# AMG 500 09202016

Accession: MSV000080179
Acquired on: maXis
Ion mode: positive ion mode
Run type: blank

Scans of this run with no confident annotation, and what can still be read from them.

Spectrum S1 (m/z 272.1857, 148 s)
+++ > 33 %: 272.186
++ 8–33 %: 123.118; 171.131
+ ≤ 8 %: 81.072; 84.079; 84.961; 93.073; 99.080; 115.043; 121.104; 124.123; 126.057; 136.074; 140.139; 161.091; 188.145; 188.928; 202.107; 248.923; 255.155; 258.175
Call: Ion formula probably C14H26NO4+. This spectrum alone may not be enough to confirm it.

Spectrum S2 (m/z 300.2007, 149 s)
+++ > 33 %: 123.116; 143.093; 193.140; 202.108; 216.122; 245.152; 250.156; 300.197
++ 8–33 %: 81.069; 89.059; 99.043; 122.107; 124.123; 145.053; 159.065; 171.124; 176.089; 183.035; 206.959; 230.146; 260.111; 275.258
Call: Low-mass fragments fit 89.059 C4H9O2+.

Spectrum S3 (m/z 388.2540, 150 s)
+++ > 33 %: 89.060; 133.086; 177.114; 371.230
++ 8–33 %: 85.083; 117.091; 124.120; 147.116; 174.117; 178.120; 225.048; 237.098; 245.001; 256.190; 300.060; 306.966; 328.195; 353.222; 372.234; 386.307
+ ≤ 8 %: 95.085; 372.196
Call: Ion formula probably C16H38NO9+. A better scan would help confirm this.
Peak assignments: m/z 328.195 C13H30NO8+ loss of C3H8O | m/z 256.190 C14H26NO3+ | m/z 177.114 C11H15NO+• | m/z 147.116 C11H15+ | m/z 133.086 C6H13O3+ | m/z 117.091 C6H13O2+ | m/z 95.085 C7H11+ | m/z 89.060 C4H9O2+

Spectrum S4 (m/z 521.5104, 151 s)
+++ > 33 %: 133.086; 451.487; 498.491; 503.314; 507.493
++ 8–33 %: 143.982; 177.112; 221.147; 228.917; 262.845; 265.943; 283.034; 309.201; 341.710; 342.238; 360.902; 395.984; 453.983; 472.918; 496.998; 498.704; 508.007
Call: No confident match or formula.

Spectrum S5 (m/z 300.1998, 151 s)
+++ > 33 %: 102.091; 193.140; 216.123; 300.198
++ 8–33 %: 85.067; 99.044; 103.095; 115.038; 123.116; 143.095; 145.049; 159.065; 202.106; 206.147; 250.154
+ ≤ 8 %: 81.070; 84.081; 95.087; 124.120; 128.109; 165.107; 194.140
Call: Low-mass fragments fit 123.116 C9H15+, 84.081 C5H10N+, 81.070 C6H9+.

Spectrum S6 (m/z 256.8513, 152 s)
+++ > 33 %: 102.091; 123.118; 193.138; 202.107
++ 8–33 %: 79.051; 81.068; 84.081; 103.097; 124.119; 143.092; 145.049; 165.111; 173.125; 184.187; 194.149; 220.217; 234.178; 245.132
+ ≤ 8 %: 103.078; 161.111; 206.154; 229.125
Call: No annotation.

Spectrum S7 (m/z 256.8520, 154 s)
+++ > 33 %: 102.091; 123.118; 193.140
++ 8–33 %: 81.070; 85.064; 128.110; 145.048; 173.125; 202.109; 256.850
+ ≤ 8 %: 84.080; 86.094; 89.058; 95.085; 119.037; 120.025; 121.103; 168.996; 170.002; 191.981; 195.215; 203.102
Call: No annotation.

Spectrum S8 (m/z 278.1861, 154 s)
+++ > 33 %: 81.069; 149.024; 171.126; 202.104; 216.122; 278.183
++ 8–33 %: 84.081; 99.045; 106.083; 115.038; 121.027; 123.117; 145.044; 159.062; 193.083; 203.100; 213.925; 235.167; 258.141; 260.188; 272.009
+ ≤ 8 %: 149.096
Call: Low-mass fragments fit 123.117 C9H15+, 84.081 C5H10N+, 81.069 C6H9+.

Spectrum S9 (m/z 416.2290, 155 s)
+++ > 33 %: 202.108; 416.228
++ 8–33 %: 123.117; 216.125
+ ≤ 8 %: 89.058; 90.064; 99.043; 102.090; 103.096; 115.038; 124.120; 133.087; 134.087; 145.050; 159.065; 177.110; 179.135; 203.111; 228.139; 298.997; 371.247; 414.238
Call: Low-mass fragments fit 133.087 C6H13O3+, 123.117 C9H15+.

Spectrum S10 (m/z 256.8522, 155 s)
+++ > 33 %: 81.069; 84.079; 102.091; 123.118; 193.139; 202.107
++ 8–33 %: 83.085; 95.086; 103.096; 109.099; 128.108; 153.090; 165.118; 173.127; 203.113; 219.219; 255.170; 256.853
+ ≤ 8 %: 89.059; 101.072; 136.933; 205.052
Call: No annotation.

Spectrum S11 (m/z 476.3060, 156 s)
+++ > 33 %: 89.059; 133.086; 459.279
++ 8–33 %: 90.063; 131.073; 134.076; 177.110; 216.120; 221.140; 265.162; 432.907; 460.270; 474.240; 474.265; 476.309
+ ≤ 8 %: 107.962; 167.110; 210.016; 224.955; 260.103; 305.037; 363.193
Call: [M+NH4]+ of C20H42O11, probably decaethylene glycol, OCCOCCOCCOCCOCCOCCOCCOCCOCCOCCO. Class: Organooxygen compounds.
Candidates for C20H42O11 [M+NH4]+, with the chance of each: 83% decaethylene glycol, OCCOCCOCCOCCOCCOCCOCCOCCOCCOCCO | 17% something else
Peak assignments: m/z 476.309 C20H46NO11+ precursor | m/z 459.279 C20H43O11+ loss of NH3 | m/z 221.140 C13H19NO2+• | m/z 133.086 C6H13O3+ | m/z 89.059 C4H9O2+

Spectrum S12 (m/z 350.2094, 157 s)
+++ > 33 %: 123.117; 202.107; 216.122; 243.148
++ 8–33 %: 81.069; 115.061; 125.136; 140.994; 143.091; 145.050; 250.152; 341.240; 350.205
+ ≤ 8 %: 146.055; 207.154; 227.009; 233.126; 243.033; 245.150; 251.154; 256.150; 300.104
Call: Low-mass fragments fit 123.117 C9H15+, 81.069 C6H9+.

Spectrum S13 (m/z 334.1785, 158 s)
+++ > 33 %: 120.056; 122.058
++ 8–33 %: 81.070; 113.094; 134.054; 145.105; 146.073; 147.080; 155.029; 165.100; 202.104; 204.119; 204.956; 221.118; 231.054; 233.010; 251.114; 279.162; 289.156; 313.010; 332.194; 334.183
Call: Losses from the precursor: CH3NO to 289.156. Low-mass fragments fit 81.070 C6H9+.

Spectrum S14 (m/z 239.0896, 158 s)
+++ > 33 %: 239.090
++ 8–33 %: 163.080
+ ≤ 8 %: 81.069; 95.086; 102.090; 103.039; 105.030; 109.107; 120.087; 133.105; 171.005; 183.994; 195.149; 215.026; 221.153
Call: Ion formula probably C10H16NaO5+. This ion alone may not settle the call.

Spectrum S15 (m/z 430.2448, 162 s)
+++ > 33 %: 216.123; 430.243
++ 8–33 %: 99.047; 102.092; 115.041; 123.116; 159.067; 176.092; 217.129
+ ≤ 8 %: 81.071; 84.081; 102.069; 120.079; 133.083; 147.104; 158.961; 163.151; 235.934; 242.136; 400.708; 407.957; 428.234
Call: [M+H]+ of C21H35NO8, probably COC(=O)CCC(=O)OCCN1C(C)(C)CC(OC(=O)CCC(=O)OC)CC1(C)C.
Candidates for C21H35NO8 [M+H]+, with the chance of each: 75% COC(=O)CCC(=O)OCCN1C(C)(C)CC(OC(=O)CCC(=O)OC)CC1(C)C | 25% something else
Peak assignments: m/z 430.243 C21H36NO8+ precursor | m/z 216.123 C10H18NO4+ | m/z 176.092 C7H14NO4+ | m/z 159.067 C10H9NO+• | m/z 123.116 C9H15+ | m/z 115.041 C8H5N+• | m/z 84.081 C5H10N+ tetrahydropyridinium (piperidine type)
